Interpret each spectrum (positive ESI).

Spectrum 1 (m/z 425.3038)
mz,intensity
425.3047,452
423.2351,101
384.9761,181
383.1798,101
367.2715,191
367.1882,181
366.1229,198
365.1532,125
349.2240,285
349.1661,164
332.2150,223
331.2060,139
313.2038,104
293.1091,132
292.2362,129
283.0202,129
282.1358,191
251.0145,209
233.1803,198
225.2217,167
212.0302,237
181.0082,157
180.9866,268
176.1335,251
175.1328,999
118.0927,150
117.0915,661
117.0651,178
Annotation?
Ion formula probably C28H41O3+. A better scan would help confirm this. Much of the strong signal is not assigned to this ion. Retention time: 4.1 min.

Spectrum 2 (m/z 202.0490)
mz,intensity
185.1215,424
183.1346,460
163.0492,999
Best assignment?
Ion formula probably C9H9NNaO3+. Another ion of the same compound would help confirm this. Retention time: 3.9 min.

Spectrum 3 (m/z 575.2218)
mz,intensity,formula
541.1531,52,
491.2508,62,
430.9923,89,
386.8802,94,
383.0648,70,
367.1051,56,C17H19O9+
366.1355,199,
366.0987,65,
366.0549,92,
365.1371,834,
365.0544,65,
354.0825,76,
349.1526,73,
339.1011,65,
338.1054,276,
338.0662,89,
337.2175,43,
337.1083,999,
337.0060,41,
262.0923,83,
261.1154,551,
261.0667,65,
261.0264,97,C9H9O9+
259.0968,57,
243.1544,87,C11H24NaO4+
238.9345,48,
233.0845,145,
227.0328,51,
What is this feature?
Likely formula C31H36O9 ([M+Na]+, ion C31H36NaO9+). (p = 0.75). Retention time: 4.1 min.

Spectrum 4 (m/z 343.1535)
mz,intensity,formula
259.1109,60,C19H15O+ (loss of CH8O4)
164.0780,170,
163.0744,999,C10H11O2+
105.0340,131,C7H5O+
Annotation?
[M+H]+ of C20H22O5; probably Di(propylene glycol) dibenzoate, CC(COCC(C)OC(=O)c1ccccc1)OC(=O)c1ccccc1 or a near isomer. A better scan would help confirm this. (p = 0.70). Retention time: 4.2 min.
Chance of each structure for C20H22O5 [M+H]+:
Di(propylene glycol) dibenzoate, CC(COCC(C)OC(=O)c1ccccc1)OC(=O)c1ccccc1 0.38
3-(3-benzoyloxypropoxy)propyl benzoate, O=C(OCCCOCCCOC(=O)c1ccccc1)c1ccccc1 0.06
2-(2-benzoyloxypropoxy)propyl benzoate, CC(COC(=O)c1ccccc1)OCC(C)OC(=O)c1ccccc1 0.06
not listed 0.50

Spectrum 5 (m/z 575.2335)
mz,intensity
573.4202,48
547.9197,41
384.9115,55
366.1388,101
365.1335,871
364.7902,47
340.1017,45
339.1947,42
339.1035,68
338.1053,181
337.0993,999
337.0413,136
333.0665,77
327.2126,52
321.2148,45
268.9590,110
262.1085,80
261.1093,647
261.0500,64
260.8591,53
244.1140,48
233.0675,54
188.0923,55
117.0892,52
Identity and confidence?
Formula candidates: C28H39N4O5S2+ (88% of fragment height). Retention time: 4.1 min.

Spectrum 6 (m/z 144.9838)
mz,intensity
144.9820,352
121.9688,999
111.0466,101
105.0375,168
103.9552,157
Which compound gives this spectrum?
Composition C5H2N2NaS+; not identified further. A better scan would help confirm this. Much of the strong signal is not assigned to this ion. Retention time: 3.9 min.

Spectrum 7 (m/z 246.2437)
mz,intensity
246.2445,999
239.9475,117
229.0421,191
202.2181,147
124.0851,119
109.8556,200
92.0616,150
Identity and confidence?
Ion formula probably C14H32NO2+. A better scan would help confirm this. Retention time: 4.1 min.

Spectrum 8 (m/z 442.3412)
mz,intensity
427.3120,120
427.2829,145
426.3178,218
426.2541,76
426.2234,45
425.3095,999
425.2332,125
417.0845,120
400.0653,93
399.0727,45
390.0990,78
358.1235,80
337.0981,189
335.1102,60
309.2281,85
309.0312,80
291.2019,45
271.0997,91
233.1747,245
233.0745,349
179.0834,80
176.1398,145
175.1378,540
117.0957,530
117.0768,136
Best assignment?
Ion formula probably C21H48NO8+. Another ion of the same compound would help confirm this. Retention time: 4.0 min.

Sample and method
Instrument: maXis
Study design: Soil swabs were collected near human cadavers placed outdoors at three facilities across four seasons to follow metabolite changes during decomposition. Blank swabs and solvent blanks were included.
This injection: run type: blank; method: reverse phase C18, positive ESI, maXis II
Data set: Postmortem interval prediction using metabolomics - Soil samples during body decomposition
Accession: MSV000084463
